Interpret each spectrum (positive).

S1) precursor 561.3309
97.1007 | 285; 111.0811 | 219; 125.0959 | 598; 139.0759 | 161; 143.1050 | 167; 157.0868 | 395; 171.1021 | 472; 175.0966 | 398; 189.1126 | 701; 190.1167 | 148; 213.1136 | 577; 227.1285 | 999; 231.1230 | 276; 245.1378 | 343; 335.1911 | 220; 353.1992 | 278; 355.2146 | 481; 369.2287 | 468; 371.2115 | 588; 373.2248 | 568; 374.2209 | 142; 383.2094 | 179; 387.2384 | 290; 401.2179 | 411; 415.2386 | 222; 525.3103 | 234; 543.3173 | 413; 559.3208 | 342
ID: Ion formula probably C28H49O11+. Observed at 332 s.
Peaks:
  97.1007: C7H13+
  111.0811: C7H11O+
  125.0959: C8H13O+
  139.0759: C8H11O2+
  143.1050: C8H15O2+
  157.0868: C8H13O3+
  171.1021: C9H15O3+
  175.0966: C8H15O4+
  189.1126: C9H17O4+
  213.1136: C11H17O4+
  227.1285: C12H19O4+
  231.1230: C11H19O5+
  245.1378: C12H21O5+
  353.1992: C19H29O6+
  355.2146: C19H31O6+
  369.2287: C20H33O6+ (loss of C8H16O5)
  373.2248: C19H33O7+ (loss of C9H16O4)
  383.2094: C20H31O7+ (loss of C8H18O4)
  387.2384: C20H35O7+ (loss of C8H14O4)
  401.2179: C20H33O8+ (loss of C8H16O3)
  525.3103: C28H45O9+ (loss of 2 H2O)
  543.3173: C28H47O10+ (loss of H2O)

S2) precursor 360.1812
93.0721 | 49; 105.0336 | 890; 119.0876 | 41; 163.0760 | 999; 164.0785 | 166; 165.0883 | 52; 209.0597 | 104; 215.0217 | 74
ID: Tentatively Di(propylene glycol) dibenzoate, CC(COCC(C)OC(=O)c1ccccc1)OC(=O)c1ccccc1 (C20H22O5, [M+NH4]+). Likely class: Benzene and substituted derivatives. Estimated probability 0.62. Observed at 335 s.
Possible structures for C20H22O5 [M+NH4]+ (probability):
  Di(propylene glycol) dibenzoate, CC(COCC(C)OC(=O)c1ccccc1)OC(=O)c1ccccc1 (0.62)
  2-(2-benzoyloxypropoxy)propyl benzoate, CC(COC(=O)c1ccccc1)OCC(C)OC(=O)c1ccccc1 (0.14)
  2-(1-benzoyloxypropan-2-yloxy)propyl benzoate, CC(COC(=O)c1ccccc1)OC(C)COC(=O)c1ccccc1 (0.06)
  3-(3-benzoyloxypropoxy)propyl benzoate, O=C(OCCCOCCCOC(=O)c1ccccc1)c1ccccc1 (0.04)
  none of these (0.14)
Peaks:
  105.0336: C7H5O+
  163.0760: C10H11O2+ (loss of C10H15NO3)

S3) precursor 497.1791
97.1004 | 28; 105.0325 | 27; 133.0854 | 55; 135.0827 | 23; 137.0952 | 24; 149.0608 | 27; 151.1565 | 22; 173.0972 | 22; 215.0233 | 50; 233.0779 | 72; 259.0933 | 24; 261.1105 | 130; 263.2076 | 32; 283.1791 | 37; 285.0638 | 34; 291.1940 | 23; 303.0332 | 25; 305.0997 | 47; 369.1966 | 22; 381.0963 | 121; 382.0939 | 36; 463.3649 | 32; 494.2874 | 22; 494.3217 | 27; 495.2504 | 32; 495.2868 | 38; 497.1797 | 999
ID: Likely formula C25H30O9 ([M+Na]+, ion C25H30NaO9+). This scan alone may not settle the call. Estimated probability 0.86. Observed at 338 s.
Peaks:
  97.1004: C7H13+
  133.0854: C6H13O3+
  149.0608: C9H9O2+
  173.0972: C12H13O+
  381.0963: C19H18NaO7+ (loss of C6H12O2)
  497.1797: C25H30NaO9+ (precursor)

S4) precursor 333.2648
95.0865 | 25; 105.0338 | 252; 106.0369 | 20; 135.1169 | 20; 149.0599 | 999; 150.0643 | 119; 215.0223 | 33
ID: The ion is C18H37O5+. This scan alone may not settle the call. Observed at 332 s.

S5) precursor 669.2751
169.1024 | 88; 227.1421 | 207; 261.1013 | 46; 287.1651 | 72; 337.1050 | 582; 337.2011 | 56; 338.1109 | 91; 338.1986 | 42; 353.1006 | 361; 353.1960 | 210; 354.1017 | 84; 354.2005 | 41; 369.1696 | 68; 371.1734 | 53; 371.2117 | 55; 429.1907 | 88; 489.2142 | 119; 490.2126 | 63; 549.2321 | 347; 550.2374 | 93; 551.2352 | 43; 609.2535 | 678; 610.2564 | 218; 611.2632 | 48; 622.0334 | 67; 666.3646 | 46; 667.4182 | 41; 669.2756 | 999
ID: Ion formula probably C30H46NaO15+. Estimated probability 0.69. Observed at 317 s.
Peaks:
  169.1024: C13H13+
  287.1651: C18H23O3+
  369.1696: C20H26NaO5+
  371.1734: C18H27O8+
  669.2756: C30H46NaO15+ (precursor)

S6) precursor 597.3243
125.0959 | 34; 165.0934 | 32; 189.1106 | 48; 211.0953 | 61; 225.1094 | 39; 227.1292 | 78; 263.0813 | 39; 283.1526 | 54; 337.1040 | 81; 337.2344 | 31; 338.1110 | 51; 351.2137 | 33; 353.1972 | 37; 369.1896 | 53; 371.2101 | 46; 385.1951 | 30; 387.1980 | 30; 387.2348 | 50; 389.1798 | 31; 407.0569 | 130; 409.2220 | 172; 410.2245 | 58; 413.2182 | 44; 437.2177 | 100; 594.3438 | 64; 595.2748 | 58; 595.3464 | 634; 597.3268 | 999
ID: The ion is C29H50NaO11+. This scan alone may not settle the call. Observed at 346 s.

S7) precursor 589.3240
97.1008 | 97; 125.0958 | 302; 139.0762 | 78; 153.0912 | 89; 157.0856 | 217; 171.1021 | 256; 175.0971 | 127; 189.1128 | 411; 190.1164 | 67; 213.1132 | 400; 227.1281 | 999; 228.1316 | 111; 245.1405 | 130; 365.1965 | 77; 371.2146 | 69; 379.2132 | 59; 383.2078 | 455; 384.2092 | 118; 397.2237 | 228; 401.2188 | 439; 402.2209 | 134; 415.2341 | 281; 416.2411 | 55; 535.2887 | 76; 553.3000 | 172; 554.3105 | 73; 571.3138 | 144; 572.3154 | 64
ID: Ion formula probably C29H49O12+. Another ion of the same compound would help confirm this. Estimated probability 0.87. Observed at 338 s.
Peaks:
  97.1008: C7H13+
  125.0958: C8H13O+
  139.0762: C8H11O2+
  153.0912: C9H13O2+
  157.0856: C8H13O3+
  171.1021: C9H15O3+
  175.0971: C8H15O4+
  189.1128: C9H17O4+
  213.1132: C11H17O4+
  227.1281: C12H19O4+
  245.1405: C12H21O5+
  365.1965: C20H29O6+
  379.2132: C21H31O6+
  383.2078: C20H31O7+
  397.2237: C21H33O7+ (loss of C8H16O5)
  401.2188: C20H33O8+ (loss of C9H16O4)
  415.2341: C21H35O8+ (loss of C8H14O4)
  535.2887: C29H43O9+ (loss of 3 H2O)
  553.3000: C29H45O10+ (loss of 2 H2O)
  571.3138: C29H47O11+ (loss of H2O)

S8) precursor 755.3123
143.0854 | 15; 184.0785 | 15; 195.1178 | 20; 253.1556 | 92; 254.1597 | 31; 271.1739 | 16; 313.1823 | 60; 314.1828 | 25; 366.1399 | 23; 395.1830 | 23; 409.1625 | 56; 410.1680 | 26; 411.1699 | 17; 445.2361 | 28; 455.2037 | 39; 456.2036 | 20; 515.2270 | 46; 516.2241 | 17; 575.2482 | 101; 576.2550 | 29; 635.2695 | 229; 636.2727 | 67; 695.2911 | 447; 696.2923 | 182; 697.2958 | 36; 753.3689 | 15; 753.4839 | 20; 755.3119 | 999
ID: Ion formula probably C34H52NaO17+. Estimated probability 0.67. Observed at 333 s.
Peaks:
  195.1178: C15H15+
  445.2361: C20H38NaO9+
  755.3119: C34H52NaO17+ (precursor)

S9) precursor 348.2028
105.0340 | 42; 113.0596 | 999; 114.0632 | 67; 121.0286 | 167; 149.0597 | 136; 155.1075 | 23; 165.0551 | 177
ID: Likely Tetraethylene glycol dimethacrylate, C=C(C)C(=O)OCCOCCOCCOCCOC(=O)C(=C)C (C16H26O7, [M+NH4]+). Estimated probability 0.76. Observed at 310 s.
Possible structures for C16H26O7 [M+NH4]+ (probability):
  Tetraethylene glycol dimethacrylate, C=C(C)C(=O)OCCOCCOCCOCCOC(=O)C(=C)C (0.76)
  none of these (0.24)
Peaks:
  105.0340: C7H5O+
  113.0596: C6H9O2+ from *CCOC(=O)C(=C)C
  121.0286: C7H5O2+
  149.0597: C9H9O2+ (loss of C7H21NO5)
  165.0551: C9H9O3+ (loss of C7H21NO4)

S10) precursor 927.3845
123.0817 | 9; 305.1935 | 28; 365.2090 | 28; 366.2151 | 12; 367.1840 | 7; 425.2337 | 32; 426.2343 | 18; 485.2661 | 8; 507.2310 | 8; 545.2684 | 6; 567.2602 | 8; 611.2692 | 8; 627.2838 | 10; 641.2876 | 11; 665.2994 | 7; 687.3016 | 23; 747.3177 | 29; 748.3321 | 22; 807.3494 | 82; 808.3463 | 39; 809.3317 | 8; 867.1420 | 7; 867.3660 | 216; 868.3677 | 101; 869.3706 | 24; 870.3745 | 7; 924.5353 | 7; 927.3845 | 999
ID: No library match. Formula: undetermined. Neutral losses: C2H4O2 to 867.3660, C6H12O6 to 747.3177. Observed at 353 s.

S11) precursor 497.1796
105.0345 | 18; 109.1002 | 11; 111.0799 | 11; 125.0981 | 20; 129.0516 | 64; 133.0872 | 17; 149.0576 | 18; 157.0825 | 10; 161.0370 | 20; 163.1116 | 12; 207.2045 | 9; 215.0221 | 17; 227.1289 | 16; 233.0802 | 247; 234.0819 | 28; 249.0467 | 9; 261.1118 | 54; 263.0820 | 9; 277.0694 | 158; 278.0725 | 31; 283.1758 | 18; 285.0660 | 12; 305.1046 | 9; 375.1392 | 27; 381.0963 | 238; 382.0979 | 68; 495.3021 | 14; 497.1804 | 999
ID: Likely formula C25H30O9 ([M+Na]+, ion C25H30NaO9+). Estimated probability 0.87. Observed at 343 s.
Peaks:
  105.0345: C7H5O+
  111.0799: C7H11O+
  129.0516: C4H10NaO3+
  133.0872: C6H13O3+
  163.1116: C11H15O+
  227.1289: C12H19O4+
  381.0963: C19H18NaO7+ (loss of C6H12O2)
  497.1804: C25H30NaO9+ (precursor)

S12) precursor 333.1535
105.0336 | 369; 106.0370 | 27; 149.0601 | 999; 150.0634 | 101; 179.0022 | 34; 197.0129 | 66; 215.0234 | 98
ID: Likely Diethylene glycol dibenzoate, O=C(OCCOCCOC(=O)c1ccccc1)c1ccccc1 (C18H18O5, [M+NH4]+). The selected precursor is its M+1 isotope peak. Estimated probability 0.78. Observed at 363 s.

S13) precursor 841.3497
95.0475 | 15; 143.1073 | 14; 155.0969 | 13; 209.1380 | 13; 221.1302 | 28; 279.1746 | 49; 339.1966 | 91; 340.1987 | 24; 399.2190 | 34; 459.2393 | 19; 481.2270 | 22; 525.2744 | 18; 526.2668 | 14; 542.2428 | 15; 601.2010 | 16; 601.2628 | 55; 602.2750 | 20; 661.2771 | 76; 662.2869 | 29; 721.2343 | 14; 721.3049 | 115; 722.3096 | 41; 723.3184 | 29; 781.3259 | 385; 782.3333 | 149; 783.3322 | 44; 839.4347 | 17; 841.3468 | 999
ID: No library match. Formula: undetermined. Neutral losses: C2H4O2 to 781.3259, C6H12O6 to 661.2771. Observed at 345 s.

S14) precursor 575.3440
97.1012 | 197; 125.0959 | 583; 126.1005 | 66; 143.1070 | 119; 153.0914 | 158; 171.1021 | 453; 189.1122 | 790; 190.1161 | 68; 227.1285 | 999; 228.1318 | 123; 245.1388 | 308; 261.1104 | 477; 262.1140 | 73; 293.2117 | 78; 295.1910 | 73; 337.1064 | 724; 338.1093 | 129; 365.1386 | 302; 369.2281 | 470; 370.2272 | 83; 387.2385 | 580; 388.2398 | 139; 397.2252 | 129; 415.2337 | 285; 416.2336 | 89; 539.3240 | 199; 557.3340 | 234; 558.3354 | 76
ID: Ion formula probably C29H51O11+. Observed at 344 s.
Peaks:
  97.1012: C7H13+
  125.0959: C8H13O+
  143.1070: C8H15O2+
  153.0914: C9H13O2+
  171.1021: C9H15O3+
  189.1122: C9H17O4+
  227.1285: C12H19O4+
  245.1388: C12H21O5+
  261.1104: C15H17O4+
  293.2117: C18H29O3+
  295.1910: C17H27O4+
  369.2281: C20H33O6+
  387.2385: C20H35O7+ (loss of C9H16O4)
  397.2252: C21H33O7+ (loss of C8H18O4)
  415.2337: C21H35O8+ (loss of C8H16O3)
  539.3240: C29H47O9+ (loss of 2 H2O)
  557.3340: C29H49O10+ (loss of H2O)

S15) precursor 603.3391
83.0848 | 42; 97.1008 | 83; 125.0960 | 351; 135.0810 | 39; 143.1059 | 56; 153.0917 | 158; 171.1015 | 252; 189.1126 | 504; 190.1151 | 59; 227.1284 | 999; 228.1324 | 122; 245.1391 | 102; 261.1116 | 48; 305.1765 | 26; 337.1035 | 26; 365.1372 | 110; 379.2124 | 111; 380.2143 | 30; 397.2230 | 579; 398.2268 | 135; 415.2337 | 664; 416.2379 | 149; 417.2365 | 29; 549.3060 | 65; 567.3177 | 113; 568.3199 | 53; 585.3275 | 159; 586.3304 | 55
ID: Ion formula probably C30H51O12+. Observed at 351 s.
Peaks:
  83.0848: C6H11+
  97.1008: C7H13+
  125.0960: C8H13O+
  143.1059: C8H15O2+
  153.0917: C9H13O2+
  171.1015: C9H15O3+
  189.1126: C9H17O4+
  227.1284: C12H19O4+
  245.1391: C12H21O5+
  261.1116: C15H17O4+
  379.2124: C21H31O6+
  397.2230: C21H33O7+
  415.2337: C21H35O8+ (loss of C9H16O4)
  549.3060: C30H45O9+ (loss of 3 H2O)
  567.3177: C30H47O10+ (loss of 2 H2O)
  585.3275: C30H49O11+ (loss of H2O)

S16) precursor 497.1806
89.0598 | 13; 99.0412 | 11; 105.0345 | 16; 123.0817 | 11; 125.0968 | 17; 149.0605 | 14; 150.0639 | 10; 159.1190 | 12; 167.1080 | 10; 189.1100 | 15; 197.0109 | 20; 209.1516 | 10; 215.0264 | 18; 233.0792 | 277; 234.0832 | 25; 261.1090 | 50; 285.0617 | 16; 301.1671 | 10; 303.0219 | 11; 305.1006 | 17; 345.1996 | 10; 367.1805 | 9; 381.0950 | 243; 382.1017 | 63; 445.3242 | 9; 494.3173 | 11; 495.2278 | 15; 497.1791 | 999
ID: Likely formula C25H30O9 ([M+Na]+, ion C25H30NaO9+). Estimated probability 0.89. Observed at 340 s.
Peaks:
  89.0598: C4H9O2+
  105.0345: C7H5O+
  123.0817: C8H11O+
  125.0968: C8H13O+
  149.0605: C9H9O2+
  189.1100: C9H17O4+
  285.0617: C12H13O8+
  381.0950: C19H18NaO7+ (loss of C6H12O2)
  497.1791: C25H30NaO9+ (precursor)

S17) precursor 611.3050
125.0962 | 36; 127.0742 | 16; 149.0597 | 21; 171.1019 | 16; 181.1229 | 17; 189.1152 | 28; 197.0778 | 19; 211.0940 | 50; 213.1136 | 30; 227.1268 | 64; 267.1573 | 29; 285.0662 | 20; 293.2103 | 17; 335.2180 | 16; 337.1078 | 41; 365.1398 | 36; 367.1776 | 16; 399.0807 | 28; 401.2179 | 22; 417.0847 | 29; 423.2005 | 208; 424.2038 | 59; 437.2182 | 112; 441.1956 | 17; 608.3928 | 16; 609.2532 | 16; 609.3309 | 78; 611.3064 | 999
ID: Ion formula probably C29H48NaO12+. Observed at 340 s.
Peaks:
  125.0962: C8H13O+
  149.0597: C9H9O2+
  171.1019: C9H15O3+
  181.1229: C11H17O2+
  197.0778: C8H14NaO4+
  213.1136: C11H17O4+
  337.1078: C11H22NaO10+
  367.1776: C19H27O7+
  611.3064: C29H48NaO12+ (precursor)

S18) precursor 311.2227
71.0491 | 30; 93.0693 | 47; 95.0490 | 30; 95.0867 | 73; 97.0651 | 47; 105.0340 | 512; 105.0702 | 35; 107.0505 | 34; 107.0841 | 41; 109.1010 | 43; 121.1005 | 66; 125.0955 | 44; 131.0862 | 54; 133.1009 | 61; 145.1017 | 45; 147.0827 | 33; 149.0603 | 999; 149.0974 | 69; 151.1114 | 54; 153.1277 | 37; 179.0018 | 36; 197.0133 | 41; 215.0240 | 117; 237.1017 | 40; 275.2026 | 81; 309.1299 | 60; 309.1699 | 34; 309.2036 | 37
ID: Likely formula C18H30O4 ([M+H]+, ion C18H31O4+). Estimated probability 0.74. Observed at 313 s.
Peaks:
  93.0693: C7H9+
  95.0867: C7H11+
  97.0651: C6H9O+
  105.0340: C7H5O+
  107.0841: C8H11+
  109.1010: C8H13+
  121.1005: C9H13+ (loss of C9H18O4)
  125.0955: C8H13O+ (loss of C10H18O3)
  131.0862: C10H11+ (loss of C8H20O4)
  133.1009: C10H13+ (loss of C8H18O4)
  145.1017: C11H13+ (loss of C7H18O4)
  149.0603: C9H9O2+ (loss of C9H22O2)
  149.0974: C10H13O+ (loss of C8H18O3)
  151.1114: C10H15O+ (loss of C8H16O3)
  275.2026: C18H27O2+ (loss of 2 H2O)

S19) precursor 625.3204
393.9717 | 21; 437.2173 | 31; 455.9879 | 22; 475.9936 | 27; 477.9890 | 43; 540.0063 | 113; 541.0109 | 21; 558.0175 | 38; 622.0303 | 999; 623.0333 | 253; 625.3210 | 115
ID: Ion formula probably C30H50NaO12+. This scan alone may not settle the call. Some main peaks are unassigned, so the spectrum may be mixed. Observed at 351 s.

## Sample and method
Organism or sample type: Homo sapiens
Mass spectrometer: maXis
Preparation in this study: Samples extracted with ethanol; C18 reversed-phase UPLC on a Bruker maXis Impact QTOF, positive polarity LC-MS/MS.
Sample: clinical group: healthy late preterm infant; material: oral cavity swab; method: C18 RP-UPLC maXis Impact positive mode
MassIVE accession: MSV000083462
